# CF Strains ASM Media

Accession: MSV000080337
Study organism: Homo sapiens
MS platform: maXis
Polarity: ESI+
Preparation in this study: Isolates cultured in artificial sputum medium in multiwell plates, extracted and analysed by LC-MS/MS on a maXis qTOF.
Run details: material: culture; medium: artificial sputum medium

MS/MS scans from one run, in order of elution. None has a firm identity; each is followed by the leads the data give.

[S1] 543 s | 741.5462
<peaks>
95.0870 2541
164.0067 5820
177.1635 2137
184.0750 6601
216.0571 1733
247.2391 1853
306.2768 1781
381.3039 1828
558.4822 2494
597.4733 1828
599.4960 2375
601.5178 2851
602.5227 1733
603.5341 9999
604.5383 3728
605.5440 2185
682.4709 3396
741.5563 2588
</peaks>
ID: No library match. No confident formula. Mass differences fit C3H9N to 682.4709.

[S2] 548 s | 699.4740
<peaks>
134.0909 1597
157.1054 1549
175.1314 6103 <C9H19O3+>
184.0729 9999 <C5H15NO4P+>
186.1232 2863
206.1510 1760
215.1404 1925 <C10H19N2O3+>
233.1686 2182
233.2209 1691 <C12H29N2O2+>
273.1808 2558 <C13H25N2O4+>
313.2039 1877
459.2635 1572 <C22H40N2O6P+>
532.9844 1526
561.5440 1666
563.4990 1831
605.5551 1737
680.1996 1666
699.4711 2113 <C37H68N2O8P+ (precursor)>
</peaks>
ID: Ion formula probably C37H68N2O8P+.

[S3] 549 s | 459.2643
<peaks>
66.9314 1327
135.0825 1183
135.1148 1285
147.1223 1266
230.2161 1245
231.1641 1346
284.1741 1183
291.0777 9999 <C17H11N2O3+ (C12H24 lost)>
293.0828 1102
347.1401 9267 <C21H19N2O3+ (C8H16 lost)>
347.1813 1346 <C27H23+ (C2H12N2O3 lost)>
348.1469 2448
348.1895 1327
349.2103 1285
349.9016 1245
403.2037 4592 <C25H27N2O3+ (C4H8 lost)>
404.3507 1204
405.2065 1183
</peaks>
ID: Ion formula probably C29H35N2O3+. Estimated probability 0.58.

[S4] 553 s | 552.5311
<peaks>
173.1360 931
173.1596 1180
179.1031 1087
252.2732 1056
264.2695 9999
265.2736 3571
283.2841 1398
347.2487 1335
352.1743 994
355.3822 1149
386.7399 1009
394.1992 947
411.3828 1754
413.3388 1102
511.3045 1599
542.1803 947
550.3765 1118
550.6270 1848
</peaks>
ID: Likely formula C35H69NO3 ([M+H]+, ion C35H70NO3+). Some main peaks are unassigned, so the spectrum may be mixed.

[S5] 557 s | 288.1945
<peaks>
66.9104 669
96.1269 1011
119.0708 1011
138.9732 1077
141.0690 832 <C11H9+ (C7H17NO2 lost)>
146.0539 669
175.0629 9999
176.0654 1011
186.0549 1420
187.0558 1125
188.0700 2202 <C11H10NO2+ (C7H16 lost)>
188.1504 962
189.0786 1060
201.0727 685
204.0986 929
215.0911 767
286.1807 2038
288.1939 5903 <C18H26NO2+ (precursor)>
</peaks>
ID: Ion formula probably C18H26NO2+. Class: Quinolines and derivatives. Estimated probability 0.84.

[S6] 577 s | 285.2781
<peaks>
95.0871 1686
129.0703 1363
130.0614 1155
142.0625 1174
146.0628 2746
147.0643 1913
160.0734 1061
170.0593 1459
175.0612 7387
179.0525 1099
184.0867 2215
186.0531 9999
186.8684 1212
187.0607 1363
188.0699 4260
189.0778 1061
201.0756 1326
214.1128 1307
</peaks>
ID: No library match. No confident formula.

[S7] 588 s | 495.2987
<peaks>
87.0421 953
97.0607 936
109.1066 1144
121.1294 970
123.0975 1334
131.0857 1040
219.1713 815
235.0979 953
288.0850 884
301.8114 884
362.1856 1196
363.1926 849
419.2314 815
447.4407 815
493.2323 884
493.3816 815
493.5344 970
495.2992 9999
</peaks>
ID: Ion formula probably C29H45NaO3P+. This ion alone may not settle the call.

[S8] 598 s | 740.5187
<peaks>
120.9677 2358 <C2H2O4P+>
123.1166 1404 <C9H15+>
131.0382 1404
164.0056 4211
184.0723 7817 <C5H15NO4P+>
195.0070 1462
265.2594 1384
576.4918 1462
577.5135 1423
599.4964 3801
600.5101 4152 <C35H71NO4P+ (C6H4O4 lost)>
601.5231 1598 <C39H69O4+ (C2H6NO4P lost)>
603.5325 9999 <C39H71O4+ (C2H4NO4P lost)>
684.4830 1637
695.4718 1443
725.5605 1540
738.4933 1813
740.5261 1656 <C41H75NO8P+ (precursor)>
</peaks>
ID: Ion formula probably C41H75NO8P+. Class: Glycerophospholipids. Estimated probability 0.75.

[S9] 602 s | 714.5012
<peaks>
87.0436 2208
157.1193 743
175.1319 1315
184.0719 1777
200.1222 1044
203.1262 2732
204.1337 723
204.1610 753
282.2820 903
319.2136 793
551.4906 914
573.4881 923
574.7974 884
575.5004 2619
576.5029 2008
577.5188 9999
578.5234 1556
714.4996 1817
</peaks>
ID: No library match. No confident formula. Small ions: 87.0436 C4H7O2+.

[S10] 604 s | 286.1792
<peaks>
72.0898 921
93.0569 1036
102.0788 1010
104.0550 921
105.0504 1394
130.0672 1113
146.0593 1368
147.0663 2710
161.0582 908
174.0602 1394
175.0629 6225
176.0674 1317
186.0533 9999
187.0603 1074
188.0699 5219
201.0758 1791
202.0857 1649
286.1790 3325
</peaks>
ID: Likely formula C18H23NO2 ([M+H]+, ion C18H24NO2+).

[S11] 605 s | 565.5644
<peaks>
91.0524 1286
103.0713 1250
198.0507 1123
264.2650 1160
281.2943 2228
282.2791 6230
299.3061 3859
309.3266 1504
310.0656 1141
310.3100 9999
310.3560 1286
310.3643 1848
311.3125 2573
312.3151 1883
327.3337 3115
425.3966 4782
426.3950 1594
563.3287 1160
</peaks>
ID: The ion is C36H73N2O2+. A better scan would help confirm this.

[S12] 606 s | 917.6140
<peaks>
259.1691 9999 <C17H23O2+>
260.1730 2522
415.1729 2802
471.2353 3254
472.2380 1997
527.3005 5991 <C31H43O7+>
528.3057 1676
563.2333 1693
581.2366 2497 <C32H37O10+>
582.2366 1874
619.2859 1429 <C36H43O9+>
637.3037 1232 <C36H45O10+>
675.3565 1363 <C40H51O9+>
676.3500 1363
693.3583 2160 <C40H53O10+>
695.3680 895
731.4200 1594 <C44H59O9+ (C12H26O lost)>
749.4357 1093
</peaks>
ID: Likely CC(C)(C)c1cc(CCC(=O)OCC(CO)(COC(=O)CCc2cc(C(C)(C)C)c(O)c(C(C)(C)C)c2)COC(=O)CCc2cc(C(C)(C)C)c(O)c(C(C)(C)C)c2)cc(C(C)(C)C)c1O (C56H84O10, [M+H]+). Estimated probability 0.70.
Candidates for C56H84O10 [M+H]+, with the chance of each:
- CC(C)(C)c1cc(CCC(=O)OCC(CO)(COC(=O)CCc2cc(C(C)(C)C)c(O)c(C(C)(C)C)c2)COC(=O)CCc2cc(C(C)(C)C)c(O)c(C(C)(C)C)c2)cc(C(C)(C)C)c1O (0.70)
- other (0.30)

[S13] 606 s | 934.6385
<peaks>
107.0546 1955
219.1715 1853
259.1671 9999
415.1751 1975 <C23H27O7+>
471.2373 4194 <C27H35O7+>
527.3005 4807 <C31H43O7+>
528.3017 2097
529.3007 1833 <C27H45O10+>
563.2304 2057
581.2408 7719 <C32H37O10+>
582.2391 2036
583.3576 1731
584.3652 1914
619.2898 1833
637.3013 3442 <C36H45O10+>
693.3669 3667 <C40H53O10+>
694.3722 1935
749.4268 2607 <C44H61O10+ (C12H27N lost)>
</peaks>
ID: Ion formula probably C56H88NO10+. This ion alone may not settle the call. Estimated probability 0.80.

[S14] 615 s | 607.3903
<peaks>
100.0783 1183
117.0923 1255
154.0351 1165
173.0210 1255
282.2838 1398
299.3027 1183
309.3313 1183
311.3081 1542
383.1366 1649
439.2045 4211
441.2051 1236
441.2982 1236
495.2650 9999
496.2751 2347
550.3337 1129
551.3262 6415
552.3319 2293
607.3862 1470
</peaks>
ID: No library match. No confident formula. Mass differences fit C4H8 to 551.3262. Small ions: 117.0923 C6H13O2+.

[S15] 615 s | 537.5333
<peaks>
88.9629 804
100.1141 903
117.0901 973 <C6H13O2+>
151.8790 1171
199.1761 917
264.2654 1481
264.3081 1001
281.2927 2483
282.2793 9999 <C18H36NO+>
283.2807 3259
284.2934 1382 <C18H38NO+>
287.8290 818
299.3008 2016
311.2968 1382 <C20H39O2+>
342.6780 818
363.7881 1100
498.2742 903
521.3155 818
</peaks>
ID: Likely formula C34H68N2O2 ([M+H]+, ion C34H69N2O2+). A better scan would help confirm this. Estimated probability 0.76.
Candidates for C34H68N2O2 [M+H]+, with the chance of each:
- N-[2-(hexadecanoylamino)ethyl]hexadecanamide, CCCCCCCCCCCCCCCC(=O)NCCNC(=O)CCCCCCCCCCCCCCC (0.27)
- 2-hexyl-N-[2-(2-hexyldecanoylamino)ethyl]decanamide, CCCCCCCCC(CCCCCC)C(=O)NCCNC(=O)C(CCCCCC)CCCCCCCC (0.03)
- other (0.70)
